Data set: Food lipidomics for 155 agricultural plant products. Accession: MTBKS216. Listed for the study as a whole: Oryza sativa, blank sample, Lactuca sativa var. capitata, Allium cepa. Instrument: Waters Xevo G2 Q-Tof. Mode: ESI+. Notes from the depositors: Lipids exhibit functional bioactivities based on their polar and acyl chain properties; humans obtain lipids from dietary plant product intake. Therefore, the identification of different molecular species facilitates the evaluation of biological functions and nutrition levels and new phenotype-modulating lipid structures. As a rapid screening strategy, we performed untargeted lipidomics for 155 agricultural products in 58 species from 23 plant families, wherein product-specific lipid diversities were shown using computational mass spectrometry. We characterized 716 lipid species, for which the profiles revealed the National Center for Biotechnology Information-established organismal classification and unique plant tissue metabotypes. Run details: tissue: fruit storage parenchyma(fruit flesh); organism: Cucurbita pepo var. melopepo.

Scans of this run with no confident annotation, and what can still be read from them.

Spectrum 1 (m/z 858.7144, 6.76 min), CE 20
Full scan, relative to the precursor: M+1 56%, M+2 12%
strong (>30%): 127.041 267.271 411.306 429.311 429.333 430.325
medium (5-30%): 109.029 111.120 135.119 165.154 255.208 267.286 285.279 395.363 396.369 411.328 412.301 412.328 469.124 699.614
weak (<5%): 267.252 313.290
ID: Ion formula probably C53H96NO7+. A better scan would help confirm this.

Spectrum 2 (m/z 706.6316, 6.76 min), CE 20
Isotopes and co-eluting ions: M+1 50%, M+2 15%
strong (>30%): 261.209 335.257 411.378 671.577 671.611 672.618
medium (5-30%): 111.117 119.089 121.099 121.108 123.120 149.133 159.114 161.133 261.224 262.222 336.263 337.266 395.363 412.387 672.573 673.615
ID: The ion is C44H84NO5+. A better scan would help confirm this. Some main peaks are unassigned, so the spectrum may be mixed.

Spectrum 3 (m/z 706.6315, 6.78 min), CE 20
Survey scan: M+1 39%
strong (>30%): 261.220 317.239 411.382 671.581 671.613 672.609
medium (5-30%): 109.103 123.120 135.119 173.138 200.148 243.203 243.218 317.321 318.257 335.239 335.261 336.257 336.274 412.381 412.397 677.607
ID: Ion formula probably C44H84NO5+. A better scan would help confirm this.

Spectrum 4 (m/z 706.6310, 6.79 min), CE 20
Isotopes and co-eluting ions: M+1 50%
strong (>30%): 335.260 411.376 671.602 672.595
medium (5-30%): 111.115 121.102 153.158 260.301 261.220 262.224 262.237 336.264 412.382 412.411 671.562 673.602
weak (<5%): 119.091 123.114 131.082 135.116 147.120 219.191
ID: Fragment formulas: 672.595 C43H78NO4+, 671.602 C44H79O4+. Ion formula probably C44H84NO5+. Likely class: Glycerolipids.

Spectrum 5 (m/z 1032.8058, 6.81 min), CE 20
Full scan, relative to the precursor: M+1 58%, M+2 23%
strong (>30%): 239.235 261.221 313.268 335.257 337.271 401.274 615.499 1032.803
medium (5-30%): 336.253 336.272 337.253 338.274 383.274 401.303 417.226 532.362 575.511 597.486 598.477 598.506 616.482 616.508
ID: Formula: undetermined. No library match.

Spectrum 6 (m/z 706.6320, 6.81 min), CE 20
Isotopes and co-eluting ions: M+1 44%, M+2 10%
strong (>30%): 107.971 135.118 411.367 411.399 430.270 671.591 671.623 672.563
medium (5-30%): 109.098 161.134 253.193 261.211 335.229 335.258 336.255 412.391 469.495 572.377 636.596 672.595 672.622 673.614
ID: The ion is C44H84NO5+. A better scan would help confirm this.

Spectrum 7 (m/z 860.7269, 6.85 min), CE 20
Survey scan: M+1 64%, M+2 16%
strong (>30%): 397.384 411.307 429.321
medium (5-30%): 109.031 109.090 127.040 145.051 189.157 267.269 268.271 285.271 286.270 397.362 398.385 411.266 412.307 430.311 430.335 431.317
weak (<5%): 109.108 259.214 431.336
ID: Peaks explained: 429.321 C24H45O6+, 397.384 C29H49+, 267.269 C18H35O+. Likely CCCCCCCCCCCCCCCCCC(=O)OCC1OC(OC2CCC3(C)C(=CCC4C3CCC3(C)C(C(C)CCC(CC)C(C)C)CCC43)C2)C(O)C(O)C1O or a close isomer (C53H94O7, [M+NH4]+). Likely class: Steroids and steroid derivatives.
Ranked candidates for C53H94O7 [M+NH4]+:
- CCCCCCCCCCCCCCCCCC(=O)OCC1OC(OC2CCC3(C)C(=CCC4C3CCC3(C)C(C(C)CCC(CC)C(C)C)CCC43)C2)C(O)C(O)C1O (43%)
- other (57%)

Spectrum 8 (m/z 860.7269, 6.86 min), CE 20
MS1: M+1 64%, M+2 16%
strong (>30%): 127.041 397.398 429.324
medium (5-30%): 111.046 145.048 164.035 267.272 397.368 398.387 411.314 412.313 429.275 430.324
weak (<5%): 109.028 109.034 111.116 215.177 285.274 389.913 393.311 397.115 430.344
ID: Peaks explained: 397.368 C25H49O3+, 164.035 C8H6NO3+, 111.046 C6H7O2+. Ion formula probably C53H98NO7+.
